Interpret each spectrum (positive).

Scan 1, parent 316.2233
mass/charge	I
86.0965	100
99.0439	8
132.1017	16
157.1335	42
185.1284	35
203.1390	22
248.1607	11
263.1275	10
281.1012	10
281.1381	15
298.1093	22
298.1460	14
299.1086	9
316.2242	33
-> Candidate ion formulas, none certain: C15H30N3O4+ (48% of fragment height). Mass differences fit C5H8 to 248.1607. Low-mass fragments fit 157.1335 C8H17N2O+, 132.1017 C6H14NO2+, 99.0439 C5H7O2+, 86.0965 C5H12N+. RT = 261 s

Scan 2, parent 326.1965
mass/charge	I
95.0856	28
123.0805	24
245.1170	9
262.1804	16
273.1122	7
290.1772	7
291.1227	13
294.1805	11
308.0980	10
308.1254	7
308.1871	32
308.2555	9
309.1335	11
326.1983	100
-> Mass differences fit CH2O2 + H2O to 262.1804. Low-mass fragments fit 123.0805 C8H11O+, 95.0856 C7H11+. RT = 274 s

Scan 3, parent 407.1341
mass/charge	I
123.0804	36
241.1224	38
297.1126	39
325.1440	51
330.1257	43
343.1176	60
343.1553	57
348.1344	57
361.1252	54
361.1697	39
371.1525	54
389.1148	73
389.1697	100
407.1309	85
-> Mass differences fit CH2O2 + H2O to 343.1176. Low-mass fragments fit 123.0804 C8H11O+. RT = 267 s

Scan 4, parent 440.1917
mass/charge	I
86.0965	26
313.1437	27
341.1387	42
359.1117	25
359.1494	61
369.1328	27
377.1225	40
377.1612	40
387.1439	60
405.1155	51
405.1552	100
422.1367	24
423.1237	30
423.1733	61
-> Composition C21H30NO9+; not identified further. This scan alone may not settle the call. RT = 265 s

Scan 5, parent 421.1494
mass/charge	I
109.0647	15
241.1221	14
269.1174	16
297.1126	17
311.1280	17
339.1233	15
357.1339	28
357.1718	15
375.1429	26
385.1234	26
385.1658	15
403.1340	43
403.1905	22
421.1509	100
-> Assigned ions: 375.1429 C20H23O7+, 357.1339 C20H21O6+, 311.1280 C19H19O4+, 297.1126 C18H17O4+. Composition C21H25O9+; not identified further. RT = 276 s

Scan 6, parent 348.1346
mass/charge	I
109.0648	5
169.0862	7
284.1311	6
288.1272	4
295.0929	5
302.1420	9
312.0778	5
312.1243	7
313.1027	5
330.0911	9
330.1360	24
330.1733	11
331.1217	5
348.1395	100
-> Low-mass fragments fit 169.0862 C9H13O3+, 109.0648 C7H9O+. RT = 263 s

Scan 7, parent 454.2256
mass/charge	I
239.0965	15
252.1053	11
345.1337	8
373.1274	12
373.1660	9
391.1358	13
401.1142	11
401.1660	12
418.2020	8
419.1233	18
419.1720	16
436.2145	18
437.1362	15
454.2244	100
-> Best ion formula, uncertain: C17H37NNaO11+. This ion alone may not settle the call. RT = 271 s

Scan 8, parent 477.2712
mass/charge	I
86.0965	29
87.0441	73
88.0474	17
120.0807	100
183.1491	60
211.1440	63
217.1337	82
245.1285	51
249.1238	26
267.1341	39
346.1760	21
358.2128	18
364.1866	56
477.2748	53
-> Candidate ion formulas, none certain: C24H37N4O6+ (94% of fragment height). The first would be C24H36N4O6 as [M+H]+. Low-mass fragments fit 120.0807 C8H10N+, 87.0441 C4H7O2+, 86.0965 C5H12N+. RT = 285 s

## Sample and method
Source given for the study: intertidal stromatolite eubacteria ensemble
Acquired on: Q Exactive
Study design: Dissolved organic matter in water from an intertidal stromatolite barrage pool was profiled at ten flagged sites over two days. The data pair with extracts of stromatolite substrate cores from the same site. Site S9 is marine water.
Sample: method: C18 reverse phase, positive ESI, Q Exactive; material: pool water (dissolved organic matter); site: S4; setting: stromatolite barrage pool; extract: methanol (100%)
Project: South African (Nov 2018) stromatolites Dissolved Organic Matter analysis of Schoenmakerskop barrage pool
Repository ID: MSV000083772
